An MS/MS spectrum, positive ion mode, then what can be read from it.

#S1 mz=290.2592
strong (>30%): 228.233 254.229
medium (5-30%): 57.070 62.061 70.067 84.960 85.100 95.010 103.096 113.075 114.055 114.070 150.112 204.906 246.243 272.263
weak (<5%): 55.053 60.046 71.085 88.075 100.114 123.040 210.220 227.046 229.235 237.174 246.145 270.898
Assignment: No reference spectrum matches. No formula scored well. Observed at 12.3 min.

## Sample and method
Organism: Mus musculus
Acquired on: 6545 Q-TOF LC/MS
Study design: Bronchoalveolar lavage fluid from mice with or without induced acute respiratory distress syndrome was analysed by untargeted metabolomics. ARDS mice were treated with engineered extracellular vesicles carrying IL-10 or IL-4, and compared with sham-treated and LPS-only mice and with healthy controls.
Sample metadata: treatment: sham; extract: chloroform-methanol-water (1:3:1); health: ARDS (acute respiratory distress syndrome); material: bronchoalveolar lavage fluid; latitude and longitude as deposited: 40.00 N, 83.02 W
Study: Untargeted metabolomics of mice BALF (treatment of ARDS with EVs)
